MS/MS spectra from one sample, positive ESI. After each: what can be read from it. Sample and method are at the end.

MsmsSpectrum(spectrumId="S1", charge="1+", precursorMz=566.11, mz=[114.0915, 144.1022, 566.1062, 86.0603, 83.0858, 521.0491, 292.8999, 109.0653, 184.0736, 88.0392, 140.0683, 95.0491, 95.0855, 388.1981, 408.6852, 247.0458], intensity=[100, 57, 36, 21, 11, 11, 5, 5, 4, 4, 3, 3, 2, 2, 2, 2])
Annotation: Small ions: 144.1022 C7H14NO2+, 114.0915 C6H12NO+, 86.0603 C4H8NO+, 83.0858 C6H11+. tR 6.4 min.

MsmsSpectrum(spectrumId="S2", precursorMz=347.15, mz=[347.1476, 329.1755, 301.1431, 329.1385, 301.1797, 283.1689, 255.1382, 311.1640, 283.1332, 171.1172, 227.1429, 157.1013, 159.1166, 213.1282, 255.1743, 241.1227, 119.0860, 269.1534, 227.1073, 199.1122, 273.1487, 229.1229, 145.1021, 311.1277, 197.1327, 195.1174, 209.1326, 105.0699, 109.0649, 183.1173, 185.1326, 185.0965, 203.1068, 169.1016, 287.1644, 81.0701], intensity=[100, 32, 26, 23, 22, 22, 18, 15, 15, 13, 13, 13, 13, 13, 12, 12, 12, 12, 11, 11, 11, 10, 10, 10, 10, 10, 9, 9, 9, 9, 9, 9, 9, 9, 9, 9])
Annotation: Small ions: 171.1172 C13H15+, 169.1016 C13H13+, 159.1166 C12H15+, 119.0860 C9H11+, 109.0649 C7H9O+, 105.0699 C8H9+, 81.0701 C6H9+. tR 6.4 min.

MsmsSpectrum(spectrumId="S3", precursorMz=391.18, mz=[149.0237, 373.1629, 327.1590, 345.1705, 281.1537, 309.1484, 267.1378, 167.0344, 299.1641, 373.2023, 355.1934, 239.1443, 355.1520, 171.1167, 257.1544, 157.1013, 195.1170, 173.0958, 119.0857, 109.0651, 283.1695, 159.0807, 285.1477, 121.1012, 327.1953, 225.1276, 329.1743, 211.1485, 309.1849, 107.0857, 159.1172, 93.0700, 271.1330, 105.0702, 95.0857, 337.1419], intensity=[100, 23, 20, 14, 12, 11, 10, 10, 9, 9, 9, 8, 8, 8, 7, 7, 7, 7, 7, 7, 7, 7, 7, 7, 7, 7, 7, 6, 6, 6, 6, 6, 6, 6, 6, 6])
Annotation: Reads as calcium adduct ion (CaC17H34NO4Cl+). tR 6.6 min.

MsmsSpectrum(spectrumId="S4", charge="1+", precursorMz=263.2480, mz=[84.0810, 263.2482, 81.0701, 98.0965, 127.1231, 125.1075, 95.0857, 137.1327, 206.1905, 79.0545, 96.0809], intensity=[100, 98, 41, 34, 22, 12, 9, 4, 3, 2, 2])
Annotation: Small ions: 127.1231 C7H15N2+, 125.1075 C7H13N2+, 98.0965 C6H12N+, 95.0857 C7H11+, 84.0810 C5H10N+, 81.0701 C6H9+. Possible markers: 84.0810 (lysine or pipecolate immonium). tR 6.6 min.

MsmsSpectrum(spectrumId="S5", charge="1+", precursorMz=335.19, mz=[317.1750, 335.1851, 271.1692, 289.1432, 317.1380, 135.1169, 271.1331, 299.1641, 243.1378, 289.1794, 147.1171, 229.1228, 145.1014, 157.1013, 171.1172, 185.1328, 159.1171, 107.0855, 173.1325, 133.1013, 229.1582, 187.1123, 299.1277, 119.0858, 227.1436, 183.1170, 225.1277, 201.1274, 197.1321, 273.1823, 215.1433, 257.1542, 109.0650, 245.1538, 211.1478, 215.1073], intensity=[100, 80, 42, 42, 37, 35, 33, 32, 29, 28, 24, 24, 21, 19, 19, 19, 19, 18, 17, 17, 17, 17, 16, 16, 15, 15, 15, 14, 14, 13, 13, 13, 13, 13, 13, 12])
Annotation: Reads as calcium adduct ion (CaC18H31O3+). tR 6.5 min.

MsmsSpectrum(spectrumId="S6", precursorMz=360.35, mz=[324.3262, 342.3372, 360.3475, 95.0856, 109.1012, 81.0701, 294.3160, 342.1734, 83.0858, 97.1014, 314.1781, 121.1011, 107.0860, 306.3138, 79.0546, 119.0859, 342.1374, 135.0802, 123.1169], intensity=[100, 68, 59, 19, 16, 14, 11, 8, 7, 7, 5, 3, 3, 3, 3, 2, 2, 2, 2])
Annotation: Small ions: 109.1012 C8H13+, 97.1014 C7H13+, 95.0856 C7H11+, 83.0858 C6H11+, 81.0701 C6H9+. tR 6.4 min.

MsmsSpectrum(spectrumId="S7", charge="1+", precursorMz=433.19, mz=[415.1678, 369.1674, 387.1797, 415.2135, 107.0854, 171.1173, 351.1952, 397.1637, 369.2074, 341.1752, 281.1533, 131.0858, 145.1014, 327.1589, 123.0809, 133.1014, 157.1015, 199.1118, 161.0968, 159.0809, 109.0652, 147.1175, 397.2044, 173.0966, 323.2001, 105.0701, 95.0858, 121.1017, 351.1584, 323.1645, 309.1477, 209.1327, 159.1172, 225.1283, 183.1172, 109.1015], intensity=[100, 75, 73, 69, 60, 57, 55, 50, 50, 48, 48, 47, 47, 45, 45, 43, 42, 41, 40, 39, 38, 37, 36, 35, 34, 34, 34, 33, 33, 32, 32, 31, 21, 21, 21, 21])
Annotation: Small ions: 171.1173 C13H15+, 147.1175 C11H15+, 131.0858 C10H11+, 123.0809 C8H11O+, 109.0652 C7H9O+, 107.0854 C8H11+, 105.0701 C8H9+, 95.0858 C7H11+. tR 6.6 min.

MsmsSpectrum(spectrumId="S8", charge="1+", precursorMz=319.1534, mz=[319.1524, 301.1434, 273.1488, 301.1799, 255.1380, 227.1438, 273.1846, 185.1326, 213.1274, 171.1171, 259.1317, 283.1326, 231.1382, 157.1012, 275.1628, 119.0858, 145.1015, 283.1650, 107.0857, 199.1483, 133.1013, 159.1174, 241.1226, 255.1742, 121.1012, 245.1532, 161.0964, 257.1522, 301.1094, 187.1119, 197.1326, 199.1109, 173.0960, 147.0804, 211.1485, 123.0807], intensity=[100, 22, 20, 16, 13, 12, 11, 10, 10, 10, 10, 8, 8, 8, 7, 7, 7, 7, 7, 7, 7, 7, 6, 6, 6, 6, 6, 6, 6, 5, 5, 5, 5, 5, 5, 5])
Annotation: Small ions: 171.1171 C13H15+, 159.1174 C12H15+, 123.0807 C8H11O+, 121.1012 C9H13+, 119.0858 C9H11+, 107.0857 C8H11+. tR 6.4 min.

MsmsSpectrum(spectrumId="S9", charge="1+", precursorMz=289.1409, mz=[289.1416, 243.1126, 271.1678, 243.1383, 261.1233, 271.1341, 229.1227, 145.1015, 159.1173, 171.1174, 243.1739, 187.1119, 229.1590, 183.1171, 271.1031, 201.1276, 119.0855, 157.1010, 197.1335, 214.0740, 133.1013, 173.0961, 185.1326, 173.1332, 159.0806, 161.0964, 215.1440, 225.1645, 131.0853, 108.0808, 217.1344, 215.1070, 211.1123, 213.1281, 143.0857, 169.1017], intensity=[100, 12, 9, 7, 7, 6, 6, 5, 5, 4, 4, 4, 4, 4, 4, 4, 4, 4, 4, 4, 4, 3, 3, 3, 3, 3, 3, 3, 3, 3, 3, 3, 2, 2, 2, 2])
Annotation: Small ions: 173.1332 C13H17+, 159.1173 C12H15+, 131.0853 C10H11+, 119.0855 C9H11+, 108.0808 C7H10N+. tR 6.6 min.

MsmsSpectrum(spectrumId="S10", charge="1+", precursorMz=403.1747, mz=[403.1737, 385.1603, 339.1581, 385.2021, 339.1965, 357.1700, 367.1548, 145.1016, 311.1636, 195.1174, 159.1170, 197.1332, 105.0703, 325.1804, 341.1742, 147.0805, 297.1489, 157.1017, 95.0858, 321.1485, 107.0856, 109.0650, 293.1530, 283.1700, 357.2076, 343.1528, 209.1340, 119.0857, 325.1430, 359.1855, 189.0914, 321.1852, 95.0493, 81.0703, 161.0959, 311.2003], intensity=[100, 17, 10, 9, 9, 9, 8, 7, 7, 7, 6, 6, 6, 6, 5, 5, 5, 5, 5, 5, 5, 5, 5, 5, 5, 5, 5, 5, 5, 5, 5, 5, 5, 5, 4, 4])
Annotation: Small ions: 159.1170 C12H15+, 119.0857 C9H11+, 109.0650 C7H9O+, 107.0856 C8H11+, 105.0703 C8H9+, 95.0858 C7H11+, 95.0493 C6H7O+, 81.0703 C6H9+. tR 6.6 min.

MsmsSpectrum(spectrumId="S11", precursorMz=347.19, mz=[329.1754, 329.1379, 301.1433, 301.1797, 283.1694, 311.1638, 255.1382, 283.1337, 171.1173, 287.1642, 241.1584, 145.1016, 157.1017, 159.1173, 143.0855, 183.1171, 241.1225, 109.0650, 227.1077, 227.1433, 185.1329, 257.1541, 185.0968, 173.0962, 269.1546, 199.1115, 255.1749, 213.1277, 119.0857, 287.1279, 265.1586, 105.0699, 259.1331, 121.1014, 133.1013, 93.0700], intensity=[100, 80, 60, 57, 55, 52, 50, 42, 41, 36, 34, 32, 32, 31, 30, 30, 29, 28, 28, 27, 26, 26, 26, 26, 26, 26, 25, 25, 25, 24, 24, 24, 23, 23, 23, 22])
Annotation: Small ions: 171.1173 C13H15+, 159.1173 C12H15+, 143.0855 C11H11+, 121.1014 C9H13+, 119.0857 C9H11+, 109.0650 C7H9O+, 105.0699 C8H9+, 93.0700 C7H9+. tR 6.6 min.

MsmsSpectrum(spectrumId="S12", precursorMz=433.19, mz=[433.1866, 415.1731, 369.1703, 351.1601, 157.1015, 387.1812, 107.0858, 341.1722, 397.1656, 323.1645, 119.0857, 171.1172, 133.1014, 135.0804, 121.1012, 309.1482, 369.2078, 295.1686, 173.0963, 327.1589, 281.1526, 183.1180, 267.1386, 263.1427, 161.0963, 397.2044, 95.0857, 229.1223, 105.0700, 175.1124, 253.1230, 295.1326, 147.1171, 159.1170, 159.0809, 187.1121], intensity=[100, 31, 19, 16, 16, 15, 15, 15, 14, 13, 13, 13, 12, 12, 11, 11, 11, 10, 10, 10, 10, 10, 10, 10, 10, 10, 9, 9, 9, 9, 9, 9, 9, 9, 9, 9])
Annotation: Small ions: 171.1172 C13H15+, 147.1171 C11H15+, 135.0804 C9H11O+, 121.1012 C9H13+, 119.0857 C9H11+, 107.0858 C8H11+, 105.0700 C8H9+, 95.0857 C7H11+. tR 6.2 min.

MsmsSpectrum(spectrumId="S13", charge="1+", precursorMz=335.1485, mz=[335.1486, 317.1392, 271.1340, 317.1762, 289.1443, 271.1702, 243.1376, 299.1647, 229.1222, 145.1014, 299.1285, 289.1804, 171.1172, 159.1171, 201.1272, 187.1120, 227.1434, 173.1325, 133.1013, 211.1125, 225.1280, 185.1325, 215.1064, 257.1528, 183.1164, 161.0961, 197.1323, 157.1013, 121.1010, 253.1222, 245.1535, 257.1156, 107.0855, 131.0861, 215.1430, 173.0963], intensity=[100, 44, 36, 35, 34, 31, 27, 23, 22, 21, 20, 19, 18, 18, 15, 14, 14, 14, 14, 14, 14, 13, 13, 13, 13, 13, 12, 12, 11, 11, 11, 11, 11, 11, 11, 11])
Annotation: Small ions: 173.1325 C13H17+, 171.1172 C13H15+, 159.1171 C12H15+, 131.0861 C10H11+, 121.1010 C9H13+, 107.0855 C8H11+. tR 6.2 min.

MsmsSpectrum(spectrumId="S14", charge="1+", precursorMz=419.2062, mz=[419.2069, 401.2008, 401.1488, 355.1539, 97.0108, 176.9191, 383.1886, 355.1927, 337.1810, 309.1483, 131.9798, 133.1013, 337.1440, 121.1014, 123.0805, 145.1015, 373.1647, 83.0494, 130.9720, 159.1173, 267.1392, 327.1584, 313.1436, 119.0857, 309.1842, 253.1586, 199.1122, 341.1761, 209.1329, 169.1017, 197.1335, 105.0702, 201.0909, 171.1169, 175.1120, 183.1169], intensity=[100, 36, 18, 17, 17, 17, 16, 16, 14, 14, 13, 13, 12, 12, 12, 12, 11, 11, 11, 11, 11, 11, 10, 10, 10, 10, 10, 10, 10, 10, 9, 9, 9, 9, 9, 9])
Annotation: Small ions: 171.1169 C13H15+, 169.1017 C13H13+, 159.1173 C12H15+, 123.0805 C8H11O+, 121.1014 C9H13+, 119.0857 C9H11+, 105.0702 C8H9+, 83.0494 C5H7O+. tR 6.6 min.

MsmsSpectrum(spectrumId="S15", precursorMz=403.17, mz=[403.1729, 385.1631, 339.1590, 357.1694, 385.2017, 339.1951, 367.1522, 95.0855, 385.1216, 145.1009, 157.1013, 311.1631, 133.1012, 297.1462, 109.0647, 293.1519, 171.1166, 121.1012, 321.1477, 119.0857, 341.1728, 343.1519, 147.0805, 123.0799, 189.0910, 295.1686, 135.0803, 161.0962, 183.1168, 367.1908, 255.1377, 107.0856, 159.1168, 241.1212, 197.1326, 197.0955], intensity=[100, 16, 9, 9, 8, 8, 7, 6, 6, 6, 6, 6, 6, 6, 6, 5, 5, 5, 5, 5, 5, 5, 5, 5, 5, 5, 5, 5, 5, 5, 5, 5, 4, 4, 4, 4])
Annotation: Reads as calcium adduct ion (CaC17H33NO5S+). tR 6.5 min.

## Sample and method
Source given for the study: environmental samples
Mass spectrometer: Q Exactive
Method: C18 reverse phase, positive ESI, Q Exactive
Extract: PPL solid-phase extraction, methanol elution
Material: seawater dissolved organic matter
Study: Marine Environmental Metabolomics CCE 2017
Keywords: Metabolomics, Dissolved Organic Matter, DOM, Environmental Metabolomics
